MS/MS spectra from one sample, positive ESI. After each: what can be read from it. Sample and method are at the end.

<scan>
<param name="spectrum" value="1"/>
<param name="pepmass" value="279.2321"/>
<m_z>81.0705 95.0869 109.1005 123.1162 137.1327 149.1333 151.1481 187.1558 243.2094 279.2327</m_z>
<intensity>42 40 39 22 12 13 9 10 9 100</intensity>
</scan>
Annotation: A weak lead: FA 18:3, C18H30O2, [M+H]+. This scan alone may not settle the call. (p = 0.52). RT 4.2 min.
Fragment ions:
  m/z 279.2327 precursor
  m/z 243.2094 C18H27+ (loss of 2 H2O)
  m/z 151.1481 C11H19+
  m/z 137.1327 C10H17+
  m/z 123.1162 C9H15+
  m/z 109.1005 C8H13+
  m/z 81.0705 C6H9+

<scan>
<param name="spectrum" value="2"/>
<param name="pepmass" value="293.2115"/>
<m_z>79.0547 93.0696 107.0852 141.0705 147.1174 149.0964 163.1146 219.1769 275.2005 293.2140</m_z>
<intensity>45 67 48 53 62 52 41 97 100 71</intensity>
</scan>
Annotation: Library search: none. Formula: undetermined. Precursor loses H2O to 275.2005. Low-mass fragments fit 149.0964 C10H13O+, 107.0852 C8H11+, 93.0696 C7H9+, 79.0547 C6H7+. RT 4.2 min.

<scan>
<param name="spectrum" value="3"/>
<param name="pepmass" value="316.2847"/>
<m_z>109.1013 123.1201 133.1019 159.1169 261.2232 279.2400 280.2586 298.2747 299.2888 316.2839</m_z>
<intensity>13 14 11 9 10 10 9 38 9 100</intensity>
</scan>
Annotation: Tentative composition C18H38NO3+. RT 4.2 min.

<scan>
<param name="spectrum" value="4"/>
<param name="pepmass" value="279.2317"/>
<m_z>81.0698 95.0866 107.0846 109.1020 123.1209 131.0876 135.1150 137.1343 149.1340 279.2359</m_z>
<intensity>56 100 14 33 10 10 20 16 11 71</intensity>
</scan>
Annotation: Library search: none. Formula: undetermined. Low-mass fragments fit 81.0698 C6H9+. RT 4.2 min.

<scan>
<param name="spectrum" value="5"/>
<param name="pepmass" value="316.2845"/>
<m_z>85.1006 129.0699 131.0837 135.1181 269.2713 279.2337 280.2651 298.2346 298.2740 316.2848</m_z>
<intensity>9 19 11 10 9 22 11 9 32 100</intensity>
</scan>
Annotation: Composition C18H38NO3+; not identified further. RT 4.2 min.

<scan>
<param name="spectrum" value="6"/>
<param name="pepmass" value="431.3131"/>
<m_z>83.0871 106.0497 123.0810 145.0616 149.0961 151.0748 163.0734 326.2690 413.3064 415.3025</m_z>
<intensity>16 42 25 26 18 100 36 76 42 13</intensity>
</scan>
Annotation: Tentative composition C27H43O4+. This scan alone may not settle the call. RT 4.2 min.

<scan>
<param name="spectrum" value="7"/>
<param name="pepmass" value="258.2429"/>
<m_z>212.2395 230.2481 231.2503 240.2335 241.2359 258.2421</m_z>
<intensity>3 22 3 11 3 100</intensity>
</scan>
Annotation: Composition C15H32NO2+; not identified further. This scan alone may not settle the call. (p = 0.97). RT 4.2 min.
Fragment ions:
  m/z 258.2421 precursor
  m/z 230.2481 C14H32NO+ (loss of CO)

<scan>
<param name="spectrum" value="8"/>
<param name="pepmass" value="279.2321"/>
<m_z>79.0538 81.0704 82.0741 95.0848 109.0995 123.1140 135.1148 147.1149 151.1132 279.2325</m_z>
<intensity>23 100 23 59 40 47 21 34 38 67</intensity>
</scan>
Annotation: Composition C18H31O2+; not identified further. RT 4.2 min.

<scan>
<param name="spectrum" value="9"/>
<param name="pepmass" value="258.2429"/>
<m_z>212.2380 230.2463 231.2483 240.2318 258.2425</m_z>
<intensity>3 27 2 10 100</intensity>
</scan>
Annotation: Ion C15H32NO2+, likely [M+H]+ of C15H31NO2; structure open. RT 4.2 min.

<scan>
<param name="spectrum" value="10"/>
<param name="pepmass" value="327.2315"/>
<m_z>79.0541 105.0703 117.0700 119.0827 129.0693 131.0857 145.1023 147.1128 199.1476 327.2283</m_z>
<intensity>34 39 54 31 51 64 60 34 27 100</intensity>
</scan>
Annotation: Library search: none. Formula: undetermined. Low-mass fragments fit 131.0857 C10H11+, 129.0693 C10H9+, 117.0700 C9H9+, 79.0541 C6H7+. RT 4.3 min.

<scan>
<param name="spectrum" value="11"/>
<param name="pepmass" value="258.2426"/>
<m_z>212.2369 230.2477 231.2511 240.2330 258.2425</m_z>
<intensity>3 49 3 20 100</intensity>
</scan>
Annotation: Composition C15H32NO2+; not identified further. This scan alone may not settle the call. (p = 0.97). RT 4.3 min.
Fragment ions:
  m/z 258.2425 precursor
  m/z 230.2477 C14H32NO+ (loss of CO)
  m/z 212.2369 C14H30N+ (loss of CH2O2)

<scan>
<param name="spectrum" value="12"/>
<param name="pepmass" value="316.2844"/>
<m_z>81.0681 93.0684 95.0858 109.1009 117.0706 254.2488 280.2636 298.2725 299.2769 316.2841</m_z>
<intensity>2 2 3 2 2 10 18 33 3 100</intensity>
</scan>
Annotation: Ion C18H38NO3+, likely [M+H]+ of C18H37NO3; structure open. (p = 0.84). RT 4.3 min.
Candidates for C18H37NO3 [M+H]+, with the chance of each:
  Prosopine, CC(O)CCCCCCCCCCC1CCC(O)C(CO)N1: 0.31
  CCCCCCCCCCCCCC(O)CC(=O)NCCO (in silico): 0.03
  not listed: 0.66
Fragment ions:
  m/z 316.2841 precursor
  m/z 298.2725 C18H36NO2+ (loss of H2O)
  m/z 280.2636 C18H34NO+ (loss of 2 H2O)
  m/z 117.0706 C9H9+
  m/z 109.1009 C8H13+
  m/z 95.0858 C7H11+

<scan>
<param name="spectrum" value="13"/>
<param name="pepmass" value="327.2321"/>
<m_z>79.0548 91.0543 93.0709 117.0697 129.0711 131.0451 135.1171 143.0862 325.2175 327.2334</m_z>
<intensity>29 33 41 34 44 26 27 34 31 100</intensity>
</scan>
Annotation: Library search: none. Formula: undetermined. Low-mass fragments fit 135.1171 C10H15+, 117.0697 C9H9+, 91.0543 C7H7+. RT 4.3 min.

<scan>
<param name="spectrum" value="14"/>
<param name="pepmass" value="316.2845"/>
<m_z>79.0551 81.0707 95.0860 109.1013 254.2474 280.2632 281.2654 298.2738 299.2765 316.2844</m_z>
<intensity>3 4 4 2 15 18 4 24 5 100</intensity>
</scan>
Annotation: Ion C18H38NO3+, likely [M+H]+ of C18H37NO3; structure open. (p = 0.77). RT 4.3 min.
Fragment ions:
  m/z 316.2844 precursor
  m/z 298.2738 C18H36NO2+ (loss of H2O)
  m/z 280.2632 C18H34NO+ (loss of 2 H2O)
  m/z 254.2474 C16H32NO+ (loss of C2H6O2)
  m/z 109.1013 C8H13+
  m/z 95.0860 C7H11+
  m/z 81.0707 C6H9+

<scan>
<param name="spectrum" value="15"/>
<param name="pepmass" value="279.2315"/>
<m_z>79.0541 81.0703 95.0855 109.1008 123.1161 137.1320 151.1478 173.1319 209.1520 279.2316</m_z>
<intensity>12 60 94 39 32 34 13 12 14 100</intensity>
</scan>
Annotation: Probably FA 18:3, C18H30O2, as [M+H]+. (p = 0.82). RT 4.3 min.
Fragment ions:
  m/z 279.2316 precursor
  m/z 151.1478 C11H19+
  m/z 137.1320 C10H17+
  m/z 123.1161 C9H15+
  m/z 109.1008 C8H13+
  m/z 95.0855 C7H11+
  m/z 81.0703 C6H9+
  m/z 79.0541 C6H7+

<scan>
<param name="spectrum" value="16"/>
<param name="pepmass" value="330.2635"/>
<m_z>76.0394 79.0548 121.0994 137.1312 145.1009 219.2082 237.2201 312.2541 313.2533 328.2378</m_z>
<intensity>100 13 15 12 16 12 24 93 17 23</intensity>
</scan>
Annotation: Likely 3-hydroxyhexadecanoyl glycine, CCCCCCCCCCCCCC(O)CC(=O)NCC(=O)O or a close isomer (C18H35NO4, [M+H]+). RT 4.4 min.

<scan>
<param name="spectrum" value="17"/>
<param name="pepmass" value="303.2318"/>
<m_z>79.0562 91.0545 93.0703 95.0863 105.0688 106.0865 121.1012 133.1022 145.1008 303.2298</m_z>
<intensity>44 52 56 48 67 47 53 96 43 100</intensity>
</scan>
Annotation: Composition C20H31O2+; not identified further. RT 4.4 min.

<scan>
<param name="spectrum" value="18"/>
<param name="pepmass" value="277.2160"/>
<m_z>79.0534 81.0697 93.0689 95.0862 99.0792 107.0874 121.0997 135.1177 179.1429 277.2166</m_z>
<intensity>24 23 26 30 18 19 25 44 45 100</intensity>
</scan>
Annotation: Composition C18H29O2+; not identified further. This scan alone may not settle the call. (p = 0.98). RT 4.5 min.
Fragment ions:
  m/z 277.2166 precursor
  m/z 179.1429 C12H19O+ (loss of C6H10O)
  m/z 95.0862 C7H11+
  m/z 93.0689 C7H9+
  m/z 81.0697 C6H9+
  m/z 79.0534 C6H7+

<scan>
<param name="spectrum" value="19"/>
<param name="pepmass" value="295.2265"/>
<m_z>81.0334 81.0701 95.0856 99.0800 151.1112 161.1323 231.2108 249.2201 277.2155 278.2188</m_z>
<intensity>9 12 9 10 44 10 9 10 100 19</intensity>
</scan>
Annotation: A weak lead: FA 18:3;O, C18H30O3, [M+H]+. (p = 0.55). RT 4.5 min.
Fragment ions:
  m/z 277.2155 C18H29O2+ (loss of H2O)
  m/z 249.2201 C17H29O+ (loss of CH2O2)
  m/z 231.2108 C17H27+ (loss of CH2O2 + H2O)
  m/z 161.1323 C12H17+
  m/z 151.1112 C10H15O+
  m/z 99.0800 C6H11O+
  m/z 95.0856 C7H11+
  m/z 81.0701 C6H9+
  m/z 81.0334 C5H5O+

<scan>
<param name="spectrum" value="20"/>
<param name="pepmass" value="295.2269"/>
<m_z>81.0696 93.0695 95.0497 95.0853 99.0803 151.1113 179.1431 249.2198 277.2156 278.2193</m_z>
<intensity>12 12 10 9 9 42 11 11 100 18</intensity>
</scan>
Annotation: A weak lead: FA 18:3;O, C18H30O3, [M+H]+. (p = 0.54). RT 4.6 min.
Fragment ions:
  m/z 277.2156 C18H29O2+ (loss of H2O)
  m/z 179.1431 C12H19O+
  m/z 151.1113 C10H15O+
  m/z 99.0803 C6H11O+
  m/z 95.0853 C7H11+
  m/z 95.0497 C6H7O+
  m/z 93.0695 C7H9+
  m/z 81.0696 C6H9+

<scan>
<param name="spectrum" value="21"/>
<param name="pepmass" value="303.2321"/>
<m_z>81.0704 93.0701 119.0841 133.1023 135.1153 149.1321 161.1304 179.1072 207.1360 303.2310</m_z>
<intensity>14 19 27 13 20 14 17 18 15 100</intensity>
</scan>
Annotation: Composition C20H31O2+; not identified further. RT 4.6 min.

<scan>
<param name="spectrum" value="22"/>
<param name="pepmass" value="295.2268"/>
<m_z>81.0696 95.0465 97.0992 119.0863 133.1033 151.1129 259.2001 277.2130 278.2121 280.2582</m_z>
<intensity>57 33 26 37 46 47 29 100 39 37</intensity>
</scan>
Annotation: Composition C18H31O3+; not identified further. Much of the strong signal is not assigned to this ion. RT 4.6 min.

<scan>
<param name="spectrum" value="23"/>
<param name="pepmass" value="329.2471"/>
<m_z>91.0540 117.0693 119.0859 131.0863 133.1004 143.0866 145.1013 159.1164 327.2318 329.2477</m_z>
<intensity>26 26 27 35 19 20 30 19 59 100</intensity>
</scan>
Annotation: A weak lead: FA 22:6, C22H32O2, [M+H]+. (p = 0.61). RT 4.6 min.
Fragment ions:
  m/z 329.2477 precursor
  m/z 159.1164 C12H15+
  m/z 145.1013 C11H13+
  m/z 133.1004 C10H13+
  m/z 119.0859 C9H11+
  m/z 117.0693 C9H9+
  m/z 91.0540 C7H7+

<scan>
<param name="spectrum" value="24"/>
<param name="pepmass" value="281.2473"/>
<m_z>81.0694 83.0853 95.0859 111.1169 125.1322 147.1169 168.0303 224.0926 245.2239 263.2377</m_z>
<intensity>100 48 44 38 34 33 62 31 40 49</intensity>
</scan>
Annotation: Composition C18H33O2+; not identified further. This scan alone may not settle the call. RT 4.6 min.

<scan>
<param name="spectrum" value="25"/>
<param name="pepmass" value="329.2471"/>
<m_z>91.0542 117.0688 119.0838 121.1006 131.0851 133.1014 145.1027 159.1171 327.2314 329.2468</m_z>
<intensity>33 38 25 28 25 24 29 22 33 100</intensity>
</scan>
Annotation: Probably FA 22:5;O, C22H34O3, as [M+H-H2O]+. (p = 0.81). RT 4.6 min.
Fragment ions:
  m/z 329.2468 precursor
  m/z 159.1171 C12H15+
  m/z 133.1014 C10H13+
  m/z 131.0851 C10H11+
  m/z 121.1006 C9H13+
  m/z 117.0688 C9H9+
  m/z 91.0542 C7H7+

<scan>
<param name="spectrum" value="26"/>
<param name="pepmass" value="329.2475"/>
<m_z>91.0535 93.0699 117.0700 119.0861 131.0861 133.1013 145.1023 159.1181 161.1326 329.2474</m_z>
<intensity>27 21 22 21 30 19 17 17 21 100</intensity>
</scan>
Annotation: Probably FA 22:5;O, C22H34O3, as [M+H-H2O]+. (p = 0.81). RT 4.7 min.
Fragment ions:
  m/z 329.2474 precursor
  m/z 161.1326 C12H17+
  m/z 133.1013 C10H13+
  m/z 131.0861 C10H11+
  m/z 119.0861 C9H11+
  m/z 117.0700 C9H9+
  m/z 93.0699 C7H9+
  m/z 91.0535 C7H7+

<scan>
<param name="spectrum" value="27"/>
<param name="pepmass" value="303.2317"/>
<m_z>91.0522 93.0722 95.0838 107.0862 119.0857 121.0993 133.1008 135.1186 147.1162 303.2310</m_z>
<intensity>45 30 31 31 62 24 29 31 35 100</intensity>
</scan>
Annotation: Composition C20H31O2+; not identified further. RT 4.7 min.

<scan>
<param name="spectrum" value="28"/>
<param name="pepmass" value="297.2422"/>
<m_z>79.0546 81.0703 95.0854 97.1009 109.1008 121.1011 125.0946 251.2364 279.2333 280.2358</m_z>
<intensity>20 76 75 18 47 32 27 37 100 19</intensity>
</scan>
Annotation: Composition C18H33O3+; not identified further. This scan alone may not settle the call. (p = 0.98). RT 4.7 min.
Fragment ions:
  m/z 251.2364 C17H31O+ (loss of CH2O2)
  m/z 121.1011 C9H13+
  m/z 109.1008 C8H13+
  m/z 97.1009 C7H13+
  m/z 95.0854 C7H11+
  m/z 81.0703 C6H9+
  m/z 79.0546 C6H7+

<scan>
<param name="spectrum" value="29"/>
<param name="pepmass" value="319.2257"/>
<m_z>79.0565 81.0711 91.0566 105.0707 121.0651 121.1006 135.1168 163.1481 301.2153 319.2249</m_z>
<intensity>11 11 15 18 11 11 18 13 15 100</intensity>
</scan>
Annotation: Composition C20H31O3+; not identified further. RT 4.7 min.

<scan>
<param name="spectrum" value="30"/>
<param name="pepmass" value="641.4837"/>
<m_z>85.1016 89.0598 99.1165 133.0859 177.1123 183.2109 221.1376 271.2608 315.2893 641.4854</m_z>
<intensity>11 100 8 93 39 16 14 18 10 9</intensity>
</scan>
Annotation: Tentatively C13-Alcohol-10-ethoxylate, CCCCCCCCCCCCCOCCOCCOCCOCCOCCOCCOCCOCCOCCOCCO or a related isomer (C33H68O11, [M+H]+). Likely class: Organooxygen compounds. (p = 0.51). RT 4.8 min.
Candidates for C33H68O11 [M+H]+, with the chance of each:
  C13-Alcohol-10-ethoxylate, CCCCCCCCCCCCCOCCOCCOCCOCCOCCOCCOCCOCCOCCOCCO: 0.34
  CC(C)CCCCCCCCCCOCCOCCOCCOCCOCCOCCOCCOCCOCCOCCO: 0.03
  not listed: 0.63
Fragment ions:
  m/z 641.4854 precursor
  m/z 315.2893 C19H39O3+
  m/z 221.1376 C10H21O5+
  m/z 183.2109 C13H27+
  m/z 177.1123 C8H17O4+
  m/z 133.0859 C6H13O3+
  m/z 99.1165 C7H15+
  m/z 89.0598 C4H9O2+
  m/z 85.1016 C6H13+

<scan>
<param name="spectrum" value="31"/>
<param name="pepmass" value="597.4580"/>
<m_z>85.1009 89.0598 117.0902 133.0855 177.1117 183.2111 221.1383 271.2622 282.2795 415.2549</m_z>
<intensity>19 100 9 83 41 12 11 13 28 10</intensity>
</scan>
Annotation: Ion C31H65O10+, likely [M+H]+ of C31H64O10; structure open. (p = 0.82). RT 4.8 min.
Candidates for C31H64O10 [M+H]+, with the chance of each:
  CCCCCCCCCCCCCOCCOCCOCCOCCOCCOCCOCCOCCOCCO: 0.35
  CCCCCCCCCCC(C)COCCOCCOCCOCCOCCOCCOCCOCCOCCO: 0.04
  CC(C)CCCCCCCCCCOCCOCCOCCOCCOCCOCCOCCOCCOCCO: 0.04
  CCCCCCCC(CCCCC)OCCOCCOCCOCCOCCOCCOCCOCCOCCO: 0.03
  not listed: 0.54
Fragment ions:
  m/z 271.2622 C17H35O2+
  m/z 221.1383 C10H21O5+
  m/z 183.2111 C13H27+
  m/z 177.1117 C8H17O4+
  m/z 133.0855 C6H13O3+
  m/z 117.0902 C6H13O2+
  m/z 89.0598 C4H9O2+
  m/z 85.1009 C6H13+

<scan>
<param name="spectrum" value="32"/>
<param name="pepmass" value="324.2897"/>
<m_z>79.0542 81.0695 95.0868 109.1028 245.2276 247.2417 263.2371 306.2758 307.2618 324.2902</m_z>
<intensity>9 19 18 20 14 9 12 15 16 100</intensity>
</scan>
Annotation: Composition C20H38NO2+; not identified further. RT 4.9 min.

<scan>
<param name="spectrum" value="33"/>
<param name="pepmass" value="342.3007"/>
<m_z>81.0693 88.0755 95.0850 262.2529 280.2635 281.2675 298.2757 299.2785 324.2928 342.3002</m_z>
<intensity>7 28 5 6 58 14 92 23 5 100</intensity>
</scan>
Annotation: Ion C20H40NO3+, likely [M+H]+ of C20H39NO3; structure open. RT 4.9 min.

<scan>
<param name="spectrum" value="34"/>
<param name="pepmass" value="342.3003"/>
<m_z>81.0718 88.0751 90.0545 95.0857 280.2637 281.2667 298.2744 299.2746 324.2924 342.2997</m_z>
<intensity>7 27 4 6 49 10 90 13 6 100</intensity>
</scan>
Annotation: Ion C20H40NO3+, likely [M+H]+ of C20H39NO3; structure open. (p = 0.84). RT 4.9 min.
Candidates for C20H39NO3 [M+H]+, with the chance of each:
  4-(2-aminoethyl)-2-(1-hydroxyethyl)hexadec-9-enoic acid, CCCCCCC=CCCCCC(CCN)CC(C(=O)O)C(C)O: 0.07
  CCCCCCC=CCCCC(CCC(C(=O)O)C(C)O)CNC: 0.05
  not listed: 0.88
Fragment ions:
  m/z 342.2997 precursor
  m/z 298.2744 C18H36NO2+ (loss of C2H4O)
  m/z 280.2637 C18H34NO+ (loss of C2H6O2)
  m/z 95.0857 C7H11+
  m/z 90.0545 C3H8NO2+
  m/z 88.0751 C4H10NO+

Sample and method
Source: Homo sapiens
Acquired on: maXis
Extract: 90% ethanol
Material: feces (swab extract)
Data set: AMG 500 09202016
